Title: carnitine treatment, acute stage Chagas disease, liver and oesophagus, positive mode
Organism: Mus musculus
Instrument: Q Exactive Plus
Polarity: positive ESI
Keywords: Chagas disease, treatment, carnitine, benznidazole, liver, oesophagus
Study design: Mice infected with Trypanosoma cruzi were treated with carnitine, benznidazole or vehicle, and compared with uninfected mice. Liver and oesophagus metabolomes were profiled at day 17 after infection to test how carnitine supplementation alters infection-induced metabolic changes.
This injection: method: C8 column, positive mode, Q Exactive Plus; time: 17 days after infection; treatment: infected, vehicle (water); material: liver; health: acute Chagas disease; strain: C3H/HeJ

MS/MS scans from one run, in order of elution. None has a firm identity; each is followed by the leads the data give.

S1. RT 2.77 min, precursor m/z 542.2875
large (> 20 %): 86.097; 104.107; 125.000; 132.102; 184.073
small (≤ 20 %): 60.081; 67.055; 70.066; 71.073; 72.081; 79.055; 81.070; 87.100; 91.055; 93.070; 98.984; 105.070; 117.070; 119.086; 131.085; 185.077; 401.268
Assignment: Low-mass fragments fit 104.107 C5H14NO+, 91.055 C7H7+, 86.097 C5H12N+. Often a marker: 104.107 (choline); isomers are possible. Tentative formulas, best first: C27H45NO8P+ 0.32.

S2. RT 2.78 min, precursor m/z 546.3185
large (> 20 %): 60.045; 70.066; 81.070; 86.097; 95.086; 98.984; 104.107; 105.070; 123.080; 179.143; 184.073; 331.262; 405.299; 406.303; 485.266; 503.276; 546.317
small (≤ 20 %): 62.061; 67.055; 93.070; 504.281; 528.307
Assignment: Losses from the precursor: C2H8NO4P to 405.299. Assigned ions: 503.276 C25H44O8P+, 485.266 C25H42O7P+, 405.299 C25H41O4+, 331.262 C22H35O2+, 184.073 C5H15NO4P+, 98.984 H4O4P+. Tentative composition C27H49NO8P+.

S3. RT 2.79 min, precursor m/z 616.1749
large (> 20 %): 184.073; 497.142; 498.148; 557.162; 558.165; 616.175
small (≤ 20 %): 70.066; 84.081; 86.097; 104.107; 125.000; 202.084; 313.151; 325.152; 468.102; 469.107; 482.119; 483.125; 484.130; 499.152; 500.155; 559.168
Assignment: Low-mass fragments fit 104.107 C5H14NO+, 86.097 C5H12N+, 70.066 C4H8N+. Often a marker: 104.107 (choline); isomers are possible.

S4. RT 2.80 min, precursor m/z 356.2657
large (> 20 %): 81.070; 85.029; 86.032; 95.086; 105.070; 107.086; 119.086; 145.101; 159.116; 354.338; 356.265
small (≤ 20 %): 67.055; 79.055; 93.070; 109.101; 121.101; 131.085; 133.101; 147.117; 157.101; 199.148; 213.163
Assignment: Low-mass fragments fit 119.086 C9H11+, 105.070 C8H9+, 85.029 C4H5O2+.

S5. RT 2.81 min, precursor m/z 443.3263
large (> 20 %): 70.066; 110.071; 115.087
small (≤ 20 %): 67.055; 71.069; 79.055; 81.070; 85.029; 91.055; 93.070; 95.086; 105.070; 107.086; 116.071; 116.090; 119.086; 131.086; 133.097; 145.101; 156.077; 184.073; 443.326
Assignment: Fragment formulas: 116.071 C5H10NO2+, 115.087 C5H11N2O+, 70.066 C4H8N+. Tentatively the lipid FA 22:6 amide of ornithine (C27H42N2O3, [M+H]+).

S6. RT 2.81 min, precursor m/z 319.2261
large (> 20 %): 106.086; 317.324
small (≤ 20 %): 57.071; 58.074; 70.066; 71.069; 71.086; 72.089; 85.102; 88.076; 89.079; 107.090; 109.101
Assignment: Low-mass fragments fit 106.086 C4H12NO2+, 88.076 C4H10NO+, 57.071 C4H9+.

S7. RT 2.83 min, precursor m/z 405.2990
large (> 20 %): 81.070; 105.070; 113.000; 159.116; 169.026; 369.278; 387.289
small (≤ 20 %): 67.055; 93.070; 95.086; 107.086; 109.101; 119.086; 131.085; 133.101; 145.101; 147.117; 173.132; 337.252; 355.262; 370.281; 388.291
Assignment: Losses from the precursor: H2O to 387.289, 2 H2O to 369.278. Assigned ions: 387.289 C25H39O3+, 369.278 C25H37O2+, 159.116 C12H15+, 81.070 C6H9+. Composition C25H41O4+; not identified further. Likely class: Steroids and steroid derivatives.

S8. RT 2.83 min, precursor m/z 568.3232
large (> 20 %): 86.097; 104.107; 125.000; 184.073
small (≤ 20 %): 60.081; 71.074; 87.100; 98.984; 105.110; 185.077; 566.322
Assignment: Fragments: 184.073 C5H15NO4P+, 125.000 C2H6O4P+, 104.107 C5H14NO+, 98.984 H4O4P+, 86.097 C5H12N+, 60.081 C3H10N+. Tentatively the lipid PC 18:1;O2 (C26H50NO10P, [M+H]+).

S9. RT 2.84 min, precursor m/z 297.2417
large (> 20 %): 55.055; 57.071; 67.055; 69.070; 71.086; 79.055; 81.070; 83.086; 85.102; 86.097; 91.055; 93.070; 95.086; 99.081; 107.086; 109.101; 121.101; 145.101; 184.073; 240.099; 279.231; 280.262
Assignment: Losses from the precursor: H2O to 279.231. Low-mass fragments fit 95.086 C7H11+, 81.070 C6H9+, 67.055 C5H7+.

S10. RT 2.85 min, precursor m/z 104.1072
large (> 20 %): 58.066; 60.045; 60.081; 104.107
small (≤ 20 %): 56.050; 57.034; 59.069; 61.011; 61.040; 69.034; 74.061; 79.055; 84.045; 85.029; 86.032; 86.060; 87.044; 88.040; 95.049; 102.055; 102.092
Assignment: Losses from the precursor: C2H6O to 58.066. Peaks explained: 60.081 C3H10N+, 60.045 C2H6NO+, 58.066 C3H8N+, 56.050 C3H6N+. Tentative composition C5H14NO+. May be an in-source fragment.

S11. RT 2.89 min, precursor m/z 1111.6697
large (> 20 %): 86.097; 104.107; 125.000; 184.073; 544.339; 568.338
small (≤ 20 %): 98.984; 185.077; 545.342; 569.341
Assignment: Low-mass fragments fit 104.107 C5H14NO+, 86.097 C5H12N+. Often a marker: 104.107 (choline); isomers are possible.

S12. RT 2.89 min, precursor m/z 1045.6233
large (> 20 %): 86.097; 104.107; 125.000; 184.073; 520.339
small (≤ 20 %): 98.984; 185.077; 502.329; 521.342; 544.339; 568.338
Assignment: Low-mass fragments fit 104.107 C5H14NO+, 86.097 C5H12N+. Often a marker: 104.107 (choline); isomers are possible.

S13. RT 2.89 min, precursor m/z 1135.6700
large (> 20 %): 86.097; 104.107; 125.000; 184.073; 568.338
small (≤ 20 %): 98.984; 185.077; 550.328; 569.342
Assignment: Fragment formulas: 184.073 C5H15NO4P+, 86.097 C5H12N+. Tentative composition C60H101N2O14P2+. Likely class: Glycerophospholipids.

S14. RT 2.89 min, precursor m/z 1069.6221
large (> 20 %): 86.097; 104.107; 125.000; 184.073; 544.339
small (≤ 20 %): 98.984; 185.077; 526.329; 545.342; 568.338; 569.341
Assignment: Low-mass fragments fit 104.107 C5H14NO+, 86.097 C5H12N+. Often a marker: 104.107 (choline); isomers are possible.

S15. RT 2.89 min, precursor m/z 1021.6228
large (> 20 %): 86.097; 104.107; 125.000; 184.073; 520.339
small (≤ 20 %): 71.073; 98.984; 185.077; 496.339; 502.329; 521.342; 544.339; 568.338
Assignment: Low-mass fragments fit 104.107 C5H14NO+, 86.097 C5H12N+. Often a marker: 104.107 (choline); isomers are possible.

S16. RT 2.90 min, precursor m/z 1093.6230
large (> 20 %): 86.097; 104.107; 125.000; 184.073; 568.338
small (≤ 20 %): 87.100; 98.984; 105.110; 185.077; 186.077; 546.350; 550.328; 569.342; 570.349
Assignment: Low-mass fragments fit 104.107 C5H14NO+, 86.097 C5H12N+. Often a marker: 104.107 (choline); isomers are possible.

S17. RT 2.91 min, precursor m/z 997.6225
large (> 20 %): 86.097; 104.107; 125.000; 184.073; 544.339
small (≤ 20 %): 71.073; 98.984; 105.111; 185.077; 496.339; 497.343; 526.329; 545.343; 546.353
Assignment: Low-mass fragments fit 104.107 C5H14NO+, 86.097 C5H12N+. Often a marker: 104.107 (choline); isomers are possible.

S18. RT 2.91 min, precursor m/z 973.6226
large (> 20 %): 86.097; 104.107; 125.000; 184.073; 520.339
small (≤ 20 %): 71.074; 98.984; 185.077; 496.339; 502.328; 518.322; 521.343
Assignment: Low-mass fragments fit 104.107 C5H14NO+, 86.097 C5H12N+. Often a marker: 104.107 (choline); isomers are possible.

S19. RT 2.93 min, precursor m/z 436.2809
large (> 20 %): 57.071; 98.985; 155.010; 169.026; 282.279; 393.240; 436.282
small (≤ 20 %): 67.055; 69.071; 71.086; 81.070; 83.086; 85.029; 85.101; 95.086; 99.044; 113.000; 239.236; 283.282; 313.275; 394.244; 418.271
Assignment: Fragment formulas: 393.240 C19H38O6P+, 155.010 C3H8O5P+. Likely the lipid LPE 16:0 (C21H44NO7P, [M+H-H2O]+).

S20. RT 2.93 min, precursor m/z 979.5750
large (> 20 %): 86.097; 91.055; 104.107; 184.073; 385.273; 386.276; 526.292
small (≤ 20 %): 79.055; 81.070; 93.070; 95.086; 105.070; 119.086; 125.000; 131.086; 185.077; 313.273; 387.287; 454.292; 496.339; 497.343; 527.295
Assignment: Likely the lipid LPC 16:3 (C24H44NO7P, [2M+H]+). Another ion of the same compound would help confirm this.

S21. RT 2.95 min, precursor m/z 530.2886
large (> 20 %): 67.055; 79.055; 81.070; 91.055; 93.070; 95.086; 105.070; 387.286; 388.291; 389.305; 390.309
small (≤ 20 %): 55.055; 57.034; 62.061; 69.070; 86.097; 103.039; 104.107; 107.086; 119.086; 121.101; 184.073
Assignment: Peaks explained: 389.305 C25H41O3+, 67.055 C5H7+. Tentative composition C26H45NO8P+.

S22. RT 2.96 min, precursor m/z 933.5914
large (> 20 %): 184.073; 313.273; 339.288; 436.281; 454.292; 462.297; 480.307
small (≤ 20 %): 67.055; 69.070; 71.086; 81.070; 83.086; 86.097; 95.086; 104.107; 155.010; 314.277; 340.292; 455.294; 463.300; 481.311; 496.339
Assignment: Low-mass fragments fit 104.107 C5H14NO+, 95.086 C7H11+, 86.097 C5H12N+. Often a marker: 104.107 (choline); isomers are possible.
